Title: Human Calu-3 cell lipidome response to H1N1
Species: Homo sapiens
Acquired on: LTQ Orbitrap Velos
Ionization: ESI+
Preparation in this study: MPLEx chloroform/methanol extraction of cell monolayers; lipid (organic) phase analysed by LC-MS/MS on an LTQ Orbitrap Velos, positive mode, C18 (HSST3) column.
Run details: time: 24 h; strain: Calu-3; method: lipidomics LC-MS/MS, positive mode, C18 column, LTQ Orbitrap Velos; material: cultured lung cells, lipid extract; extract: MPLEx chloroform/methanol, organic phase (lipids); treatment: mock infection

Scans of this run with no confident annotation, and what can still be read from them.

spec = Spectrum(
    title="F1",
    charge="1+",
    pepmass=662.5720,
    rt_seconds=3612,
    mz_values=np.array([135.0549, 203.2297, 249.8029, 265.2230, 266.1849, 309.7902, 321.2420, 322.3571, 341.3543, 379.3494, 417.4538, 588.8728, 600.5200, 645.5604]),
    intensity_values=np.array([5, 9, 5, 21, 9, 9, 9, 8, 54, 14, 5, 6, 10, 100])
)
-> Ion formula probably C41H76NO5+.

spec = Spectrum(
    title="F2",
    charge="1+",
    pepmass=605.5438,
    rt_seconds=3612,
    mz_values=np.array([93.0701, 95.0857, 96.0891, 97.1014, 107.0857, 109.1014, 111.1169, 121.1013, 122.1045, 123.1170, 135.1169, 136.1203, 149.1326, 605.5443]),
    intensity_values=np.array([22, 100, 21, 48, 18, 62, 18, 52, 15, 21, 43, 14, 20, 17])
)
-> Small ions: 149.1326 C11H17+, 135.1169 C10H15+, 123.1170 C9H15+, 121.1013 C9H13+, 109.1014 C8H13+, 97.1014 C7H13+, 95.0857 C7H11+, 93.0701 C7H9+. Formula candidates: C39H74O2P+ (score 0.76, explains 74%). If right, neutral C39H73O2P, [M+H]+.

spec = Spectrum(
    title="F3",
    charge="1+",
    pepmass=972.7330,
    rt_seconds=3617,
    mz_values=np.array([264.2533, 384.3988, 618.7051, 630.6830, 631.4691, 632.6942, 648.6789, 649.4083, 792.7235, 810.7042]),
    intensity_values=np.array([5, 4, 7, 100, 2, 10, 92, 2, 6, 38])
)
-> Composition C54H102NO13+; not identified further. This scan alone may not settle the call.

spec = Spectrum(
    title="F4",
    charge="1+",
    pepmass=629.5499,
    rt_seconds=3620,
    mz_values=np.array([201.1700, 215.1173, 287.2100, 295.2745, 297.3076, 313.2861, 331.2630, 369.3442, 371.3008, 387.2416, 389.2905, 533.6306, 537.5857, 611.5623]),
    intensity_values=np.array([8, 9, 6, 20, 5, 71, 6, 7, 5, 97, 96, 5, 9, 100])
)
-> Composition C41H73O4+; not identified further. This scan alone may not settle the call. Some main peaks are unassigned, so the spectrum may be mixed.

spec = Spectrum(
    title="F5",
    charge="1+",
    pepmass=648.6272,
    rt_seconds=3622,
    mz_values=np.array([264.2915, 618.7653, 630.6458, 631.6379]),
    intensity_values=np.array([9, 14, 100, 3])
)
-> Composition C42H82NO3+; not identified further. This scan alone may not settle the call. Some main peaks are unassigned, so the spectrum may be mixed.

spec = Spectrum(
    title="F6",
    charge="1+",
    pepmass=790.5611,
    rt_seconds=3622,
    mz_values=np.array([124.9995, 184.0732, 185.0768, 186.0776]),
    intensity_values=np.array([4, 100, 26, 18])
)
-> C42H81NO10P+; most likely C42H80NO10P as [M+H]+. No structure assigned. Class: Glycerophospholipids. This scan alone may not settle the call. (p = 0.87)

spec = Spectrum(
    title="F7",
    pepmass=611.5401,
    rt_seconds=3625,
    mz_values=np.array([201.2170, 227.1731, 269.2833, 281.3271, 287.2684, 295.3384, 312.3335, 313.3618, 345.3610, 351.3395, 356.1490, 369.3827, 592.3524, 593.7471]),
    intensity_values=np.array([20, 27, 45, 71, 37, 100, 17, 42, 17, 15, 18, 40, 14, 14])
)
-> Ion formula probably C41H71O3+. This ion alone may not settle the call.

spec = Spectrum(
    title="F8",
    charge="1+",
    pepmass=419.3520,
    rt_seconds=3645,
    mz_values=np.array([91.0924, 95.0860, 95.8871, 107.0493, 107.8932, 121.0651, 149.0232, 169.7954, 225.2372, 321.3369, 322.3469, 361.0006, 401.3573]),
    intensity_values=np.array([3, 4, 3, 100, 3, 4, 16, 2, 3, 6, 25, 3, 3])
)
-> Tentatively octadecyl 3-(4-hydroxyphenyl)propanoate, CCCCCCCCCCCCCCCCCCOC(=O)CCc1ccc(O)cc1 or a related isomer (C27H46O3, [M+H]+). (p = 0.56).
Ranked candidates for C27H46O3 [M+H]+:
0.56 octadecyl 3-(4-hydroxyphenyl)propanoate, CCCCCCCCCCCCCCCCCCOC(=O)CCc1ccc(O)cc1
0.04 decyl 3-(3,5-ditert-butyl-4-hydroxyphenyl)propanoate, CCCCCCCCCCOC(=O)CCc1cc(C(C)(C)C)c(O)c(C(C)(C)C)c1
0.40 none of these

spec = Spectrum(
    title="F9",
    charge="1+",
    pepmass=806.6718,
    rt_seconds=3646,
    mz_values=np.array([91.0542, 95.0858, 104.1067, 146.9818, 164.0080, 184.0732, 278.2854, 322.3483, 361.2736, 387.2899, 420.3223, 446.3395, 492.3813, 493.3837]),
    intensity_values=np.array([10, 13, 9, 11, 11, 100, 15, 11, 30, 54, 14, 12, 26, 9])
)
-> Small ions: 104.1067 C5H14NO+, 95.0858 C7H11+, 91.0542 C7H7+.

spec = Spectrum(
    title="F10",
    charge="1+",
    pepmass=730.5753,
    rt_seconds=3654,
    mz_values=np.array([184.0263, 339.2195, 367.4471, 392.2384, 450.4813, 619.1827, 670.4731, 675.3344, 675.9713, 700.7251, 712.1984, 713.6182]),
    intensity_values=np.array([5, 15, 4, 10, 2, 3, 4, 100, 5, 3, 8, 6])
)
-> Ion formula probably C41H81NO7P+.

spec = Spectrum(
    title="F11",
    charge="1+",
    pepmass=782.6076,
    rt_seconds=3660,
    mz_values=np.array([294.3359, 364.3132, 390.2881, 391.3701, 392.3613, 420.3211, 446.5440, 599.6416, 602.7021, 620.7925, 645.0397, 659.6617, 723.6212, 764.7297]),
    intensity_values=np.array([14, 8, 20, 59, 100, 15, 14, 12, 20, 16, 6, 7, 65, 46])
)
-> Ion formula probably C45H85NO7P+.

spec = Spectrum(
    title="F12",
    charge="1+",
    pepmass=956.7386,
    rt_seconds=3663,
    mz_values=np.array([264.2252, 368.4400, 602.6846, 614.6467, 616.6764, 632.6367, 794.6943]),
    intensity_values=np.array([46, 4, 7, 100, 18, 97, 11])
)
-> Ion formula probably C54H102NO12+.

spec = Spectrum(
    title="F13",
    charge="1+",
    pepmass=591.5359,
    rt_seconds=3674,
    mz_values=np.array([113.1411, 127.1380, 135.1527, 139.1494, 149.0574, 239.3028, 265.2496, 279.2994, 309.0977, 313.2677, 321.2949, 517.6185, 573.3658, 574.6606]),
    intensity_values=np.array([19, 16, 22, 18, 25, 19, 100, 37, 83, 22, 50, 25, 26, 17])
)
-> Ion formula probably C38H71O4+.

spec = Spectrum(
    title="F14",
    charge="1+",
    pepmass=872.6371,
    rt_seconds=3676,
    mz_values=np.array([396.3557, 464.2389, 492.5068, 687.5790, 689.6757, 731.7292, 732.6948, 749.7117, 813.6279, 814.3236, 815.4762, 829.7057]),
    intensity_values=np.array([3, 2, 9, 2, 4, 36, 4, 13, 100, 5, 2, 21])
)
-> Ion formula probably C48H91NO10P+. (p = 0.53)

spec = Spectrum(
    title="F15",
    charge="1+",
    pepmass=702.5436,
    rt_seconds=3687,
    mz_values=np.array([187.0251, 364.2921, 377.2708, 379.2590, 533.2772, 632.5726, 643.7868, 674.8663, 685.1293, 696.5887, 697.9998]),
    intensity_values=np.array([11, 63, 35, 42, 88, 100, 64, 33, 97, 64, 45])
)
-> Composition C39H77NO7P+; not identified further. This scan alone may not settle the call.

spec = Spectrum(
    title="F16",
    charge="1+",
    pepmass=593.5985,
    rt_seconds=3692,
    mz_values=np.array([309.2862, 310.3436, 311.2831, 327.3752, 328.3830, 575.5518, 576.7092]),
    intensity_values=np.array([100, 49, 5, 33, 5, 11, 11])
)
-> Composition C38H77N2O2+; not identified further. This scan alone may not settle the call. Some main peaks are unassigned, so the spectrum may be mixed.

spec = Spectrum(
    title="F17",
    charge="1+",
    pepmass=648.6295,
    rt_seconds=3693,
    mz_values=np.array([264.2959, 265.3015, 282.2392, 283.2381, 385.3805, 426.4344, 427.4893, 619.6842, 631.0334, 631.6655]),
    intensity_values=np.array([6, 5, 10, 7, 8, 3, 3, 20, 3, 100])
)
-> Composition C42H82NO3+; not identified further. This scan alone may not settle the call. Some main peaks are unassigned, so the spectrum may be mixed.

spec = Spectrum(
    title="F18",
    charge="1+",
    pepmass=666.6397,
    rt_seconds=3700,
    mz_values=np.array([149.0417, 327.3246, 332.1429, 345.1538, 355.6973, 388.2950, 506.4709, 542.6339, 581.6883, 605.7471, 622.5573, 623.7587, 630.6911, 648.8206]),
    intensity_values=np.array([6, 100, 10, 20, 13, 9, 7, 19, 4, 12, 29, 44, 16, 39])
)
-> Ion formula probably C42H84NO4+.

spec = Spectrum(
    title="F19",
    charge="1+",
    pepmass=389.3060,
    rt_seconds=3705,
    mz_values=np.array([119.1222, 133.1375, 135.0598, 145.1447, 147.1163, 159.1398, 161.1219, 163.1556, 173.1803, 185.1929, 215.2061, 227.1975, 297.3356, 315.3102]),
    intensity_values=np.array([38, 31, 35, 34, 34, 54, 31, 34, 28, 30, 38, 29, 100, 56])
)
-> Composition C25H41O3+; not identified further. This scan alone may not settle the call. Some main peaks are unassigned, so the spectrum may be mixed.

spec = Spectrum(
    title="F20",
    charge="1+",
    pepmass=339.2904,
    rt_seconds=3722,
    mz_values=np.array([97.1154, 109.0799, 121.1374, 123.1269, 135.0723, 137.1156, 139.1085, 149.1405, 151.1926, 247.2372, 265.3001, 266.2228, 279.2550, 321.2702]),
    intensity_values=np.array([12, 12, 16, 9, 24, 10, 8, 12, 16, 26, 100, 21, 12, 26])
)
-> Composition C21H39O3+; not identified further. This scan alone may not settle the call. Some main peaks are unassigned, so the spectrum may be mixed.

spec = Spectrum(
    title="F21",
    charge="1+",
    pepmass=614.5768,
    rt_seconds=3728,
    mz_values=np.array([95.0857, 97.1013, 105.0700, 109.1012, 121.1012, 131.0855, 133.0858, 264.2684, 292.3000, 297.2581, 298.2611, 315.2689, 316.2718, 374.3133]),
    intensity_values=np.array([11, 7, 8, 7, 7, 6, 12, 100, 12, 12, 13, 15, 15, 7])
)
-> Small ions: 131.0855 C10H11+, 121.1012 C9H13+, 109.1012 C8H13+, 105.0700 C8H9+, 97.1013 C7H13+, 95.0857 C7H11+.

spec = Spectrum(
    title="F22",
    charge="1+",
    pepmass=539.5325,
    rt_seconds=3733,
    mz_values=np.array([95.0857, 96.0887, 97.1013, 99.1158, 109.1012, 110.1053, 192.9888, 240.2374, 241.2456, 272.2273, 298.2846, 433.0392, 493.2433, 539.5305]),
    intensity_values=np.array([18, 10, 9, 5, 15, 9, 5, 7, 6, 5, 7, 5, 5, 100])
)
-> Small ions: 109.1012 C8H13+, 97.1013 C7H13+, 95.0857 C7H11+.

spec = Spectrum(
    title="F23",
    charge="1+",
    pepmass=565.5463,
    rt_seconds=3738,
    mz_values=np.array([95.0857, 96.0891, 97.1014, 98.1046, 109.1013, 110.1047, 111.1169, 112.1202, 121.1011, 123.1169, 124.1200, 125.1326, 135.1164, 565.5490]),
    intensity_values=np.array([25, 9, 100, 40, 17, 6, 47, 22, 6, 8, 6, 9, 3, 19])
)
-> Small ions: 125.1326 C9H17+, 123.1169 C9H15+, 121.1011 C9H13+, 111.1169 C8H15+, 109.1013 C8H13+, 97.1014 C7H13+, 95.0857 C7H11+.

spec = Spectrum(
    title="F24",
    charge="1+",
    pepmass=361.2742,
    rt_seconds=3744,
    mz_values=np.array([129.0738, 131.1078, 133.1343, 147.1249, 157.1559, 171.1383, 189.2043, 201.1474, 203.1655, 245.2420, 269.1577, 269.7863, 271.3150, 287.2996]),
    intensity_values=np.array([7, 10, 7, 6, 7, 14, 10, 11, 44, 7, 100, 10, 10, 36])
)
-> Ion formula probably C23H37O3+. Some main peaks are unassigned, so the spectrum may be mixed.

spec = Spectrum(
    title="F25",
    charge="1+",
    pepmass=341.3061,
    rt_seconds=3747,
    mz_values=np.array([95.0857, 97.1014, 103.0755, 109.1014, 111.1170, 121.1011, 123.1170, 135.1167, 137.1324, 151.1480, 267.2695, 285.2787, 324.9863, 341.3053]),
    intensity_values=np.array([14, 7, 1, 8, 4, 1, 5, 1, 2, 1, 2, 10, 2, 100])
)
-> Likely the lipid MG 18:0 (C21H42O4, [M+H-H2O]+). (p = 0.83)

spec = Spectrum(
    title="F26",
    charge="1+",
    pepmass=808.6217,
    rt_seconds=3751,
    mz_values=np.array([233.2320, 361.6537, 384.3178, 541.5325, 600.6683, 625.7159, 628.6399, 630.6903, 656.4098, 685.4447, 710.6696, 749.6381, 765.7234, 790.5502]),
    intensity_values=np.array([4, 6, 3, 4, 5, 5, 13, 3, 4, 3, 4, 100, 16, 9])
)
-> Ion formula probably C47H87NO7P+. This scan alone may not settle the call. Some main peaks are unassigned, so the spectrum may be mixed.

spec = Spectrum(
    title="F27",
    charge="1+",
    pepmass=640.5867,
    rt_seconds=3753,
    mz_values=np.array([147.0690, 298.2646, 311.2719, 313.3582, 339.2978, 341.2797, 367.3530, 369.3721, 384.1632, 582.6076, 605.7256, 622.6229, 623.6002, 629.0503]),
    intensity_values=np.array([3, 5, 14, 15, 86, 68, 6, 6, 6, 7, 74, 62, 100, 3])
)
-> Ion formula probably C39H78NO5+. Some main peaks are unassigned, so the spectrum may be mixed.

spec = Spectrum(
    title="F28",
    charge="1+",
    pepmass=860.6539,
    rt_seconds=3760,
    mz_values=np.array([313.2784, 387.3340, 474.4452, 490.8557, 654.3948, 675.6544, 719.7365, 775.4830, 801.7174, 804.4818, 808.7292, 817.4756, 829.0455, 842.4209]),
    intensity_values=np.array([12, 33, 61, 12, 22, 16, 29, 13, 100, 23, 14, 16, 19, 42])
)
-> Composition C51H91NO7P+; not identified further. This scan alone may not settle the call.

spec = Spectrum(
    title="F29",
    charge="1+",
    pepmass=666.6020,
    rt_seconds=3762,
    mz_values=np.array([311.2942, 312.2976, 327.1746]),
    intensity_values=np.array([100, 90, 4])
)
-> C41H80NO5+; most likely C41H76O5 as [M+NH4]+. No structure assigned. Class: Glycerolipids. (p = 0.71)
